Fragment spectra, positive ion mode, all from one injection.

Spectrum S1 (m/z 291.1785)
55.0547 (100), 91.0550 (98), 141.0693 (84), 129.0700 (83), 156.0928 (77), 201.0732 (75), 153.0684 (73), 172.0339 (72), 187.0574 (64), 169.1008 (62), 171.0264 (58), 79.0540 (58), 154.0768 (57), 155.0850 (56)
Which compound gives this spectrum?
Low-mass fragments fit 129.0700 C10H9+, 91.0550 C7H7+, 79.0540 C6H7+, 55.0547 C4H7+. Possible markers: 91.0550 (benzyl or tropylium). Formula candidates: C18H27OS+, score 0.14. RT = 135 s

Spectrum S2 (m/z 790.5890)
59.0494 (100, C3H7O+), 117.0906 (27, C6H13O2+), 57.0338 (15, C3H5O+), 175.1317 (7), 72.0805 (5), 211.0925 (5), 89.0582 (5), 101.0959 (4), 115.0760 (4), 184.0718 (3), 60.0524 (3), 462.3537 (3), 81.0320 (2), 82.0724 (2)
Best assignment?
Likely CC(O)COC(C)COC(C)COC(C)COC(C)COC(C)COC(C)COC(C)COC(C)COC(C)COC(C)COC(C)COC(C)CO (C39H80O14, [M+NH4]+). Class: Organooxygen compounds. RT = 134 s.
Chance of each structure for C39H80O14 [M+NH4]+: CC(O)COC(C)COC(C)COC(C)COC(C)COC(C)COC(C)COC(C)COC(C)COC(C)COC(C)COC(C)COC(C)CO: 0.74 | none of these: 0.26

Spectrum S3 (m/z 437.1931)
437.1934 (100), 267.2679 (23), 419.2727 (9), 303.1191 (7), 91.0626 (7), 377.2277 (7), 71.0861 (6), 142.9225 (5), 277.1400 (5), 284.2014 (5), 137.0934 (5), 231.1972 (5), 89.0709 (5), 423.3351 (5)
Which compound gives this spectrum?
Ion formula probably C24H30NaO6+. RT = 136 s

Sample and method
Organism: Tunicata
Mass spectrometer: 6545 Q-TOF LC/MS
Study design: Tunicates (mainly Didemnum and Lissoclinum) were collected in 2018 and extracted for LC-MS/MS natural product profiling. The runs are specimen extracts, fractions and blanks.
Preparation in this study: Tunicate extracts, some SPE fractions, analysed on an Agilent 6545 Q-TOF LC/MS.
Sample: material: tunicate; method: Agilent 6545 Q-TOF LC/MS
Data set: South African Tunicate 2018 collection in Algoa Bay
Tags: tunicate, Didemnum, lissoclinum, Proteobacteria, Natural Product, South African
